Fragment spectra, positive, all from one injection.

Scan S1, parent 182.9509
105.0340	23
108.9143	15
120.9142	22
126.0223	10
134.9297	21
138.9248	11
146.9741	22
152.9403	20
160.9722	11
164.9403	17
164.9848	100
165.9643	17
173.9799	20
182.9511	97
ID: Likely inorganic or metal-containing ion. Estimated probability 0.80. Retention time: 11 s.

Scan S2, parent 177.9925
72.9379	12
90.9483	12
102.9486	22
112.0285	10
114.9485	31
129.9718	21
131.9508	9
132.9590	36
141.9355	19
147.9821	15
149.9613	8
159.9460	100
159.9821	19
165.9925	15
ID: Likely inorganic or metal-containing ion. Estimated probability 0.80. Retention time: 11 s.

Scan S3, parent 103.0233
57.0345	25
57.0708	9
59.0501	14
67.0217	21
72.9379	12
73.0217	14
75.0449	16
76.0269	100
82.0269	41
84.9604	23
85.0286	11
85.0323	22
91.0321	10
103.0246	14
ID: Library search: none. No confident formula. Small ions: 57.0345 C3H5O+. Retention time: 12 s.

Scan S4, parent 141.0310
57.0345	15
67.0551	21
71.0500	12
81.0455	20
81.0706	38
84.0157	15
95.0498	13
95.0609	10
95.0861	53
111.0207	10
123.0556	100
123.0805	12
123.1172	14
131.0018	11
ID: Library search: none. No confident formula. Neutral losses: CH2O to 111.0207. Small ions: 81.0455 C4H5N2+, 57.0345 C3H5O+. Retention time: 12 s.

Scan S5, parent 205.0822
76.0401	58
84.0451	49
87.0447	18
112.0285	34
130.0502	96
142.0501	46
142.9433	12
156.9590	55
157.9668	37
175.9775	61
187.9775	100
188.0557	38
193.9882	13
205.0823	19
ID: Ion C7H13N2O5+, likely [M+H]+ of C7H12N2O5; structure open. Much of the strong signal is not assigned to this ion. Retention time: 12 s.

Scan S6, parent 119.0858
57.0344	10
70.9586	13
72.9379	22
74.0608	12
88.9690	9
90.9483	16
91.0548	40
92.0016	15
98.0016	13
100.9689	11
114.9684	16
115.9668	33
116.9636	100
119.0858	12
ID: The ion is C9H11+. May be an in-source fragment. Much of the strong signal is not assigned to this ion. Retention time: 12 s.

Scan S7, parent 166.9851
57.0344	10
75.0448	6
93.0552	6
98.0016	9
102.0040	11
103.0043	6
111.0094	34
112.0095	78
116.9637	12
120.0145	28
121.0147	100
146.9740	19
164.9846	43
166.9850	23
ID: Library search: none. No confident formula. Retention time: 12 s.

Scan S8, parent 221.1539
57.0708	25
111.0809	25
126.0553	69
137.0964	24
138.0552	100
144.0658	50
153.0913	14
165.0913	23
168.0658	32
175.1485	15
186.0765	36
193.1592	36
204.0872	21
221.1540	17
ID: The ion is C14H21O2+. This scan alone may not settle the call. Much of the strong signal is not assigned to this ion. Retention time: 13 s.

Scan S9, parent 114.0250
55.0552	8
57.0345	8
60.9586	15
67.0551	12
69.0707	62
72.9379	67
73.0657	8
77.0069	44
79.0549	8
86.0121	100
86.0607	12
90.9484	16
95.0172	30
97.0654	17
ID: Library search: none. No confident formula. Small ions: 79.0549 C6H7+, 67.0551 C5H7+. Retention time: 13 s.

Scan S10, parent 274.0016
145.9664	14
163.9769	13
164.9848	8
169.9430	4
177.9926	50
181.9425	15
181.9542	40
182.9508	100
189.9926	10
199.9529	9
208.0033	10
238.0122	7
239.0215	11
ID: Likely inorganic or metal-containing ion. Estimated probability 0.80. Retention time: 13 s.

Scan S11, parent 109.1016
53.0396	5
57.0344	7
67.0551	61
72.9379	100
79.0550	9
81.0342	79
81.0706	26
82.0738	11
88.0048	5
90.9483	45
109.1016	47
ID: The ion is C8H13+. May be an in-source fragment. Much of the strong signal is not assigned to this ion. Retention time: 13 s.

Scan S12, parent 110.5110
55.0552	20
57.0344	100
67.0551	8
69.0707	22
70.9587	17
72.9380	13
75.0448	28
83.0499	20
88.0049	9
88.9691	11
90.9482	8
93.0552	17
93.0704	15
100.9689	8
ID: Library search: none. No confident formula. Retention time: 13 s.

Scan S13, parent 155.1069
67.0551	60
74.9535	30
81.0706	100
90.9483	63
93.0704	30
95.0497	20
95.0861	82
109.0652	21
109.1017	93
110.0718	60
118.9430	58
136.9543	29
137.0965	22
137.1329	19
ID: Ion C9H15O2+, likely [M+H]+ of C9H14O2; structure open. Estimated probability 0.85. Retention time: 13 s.
Peaks:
- m/z 137.0965 C9H13O+ (loss of H2O)
- m/z 109.1017 C8H13+ (loss of CH2O2)
- m/z 109.0652 C7H9O+ (loss of C2H6O)
- m/z 95.0861 C7H11+ (loss of C2H4O2)
- m/z 95.0497 C6H7O+ (loss of C3H8O)
- m/z 93.0704 C7H9+ (loss of C2H6O2)
- m/z 81.0706 C6H9+ (loss of C3H6O2)
- m/z 67.0551 C5H7+ (loss of C4H8O2)

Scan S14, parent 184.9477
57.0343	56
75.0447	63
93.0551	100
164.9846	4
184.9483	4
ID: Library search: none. No confident formula. Retention time: 13 s.

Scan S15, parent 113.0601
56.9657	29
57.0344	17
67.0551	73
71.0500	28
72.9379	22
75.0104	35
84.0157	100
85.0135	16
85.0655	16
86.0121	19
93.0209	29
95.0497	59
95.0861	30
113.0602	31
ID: Ion C6H9O2+, likely [M+H]+ of C6H8O2; structure open. Much of the strong signal is not assigned to this ion. Retention time: 14 s.

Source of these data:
Source: Mus musculus
Acquired on: Q-Exactive
Study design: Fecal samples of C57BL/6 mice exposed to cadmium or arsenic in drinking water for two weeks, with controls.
Sample metadata: medium: drinking water; time: 2 weeks exposure; method: nanoLC Q-Exactive positive DDA; strain: C57BL/6; material: feces
Project: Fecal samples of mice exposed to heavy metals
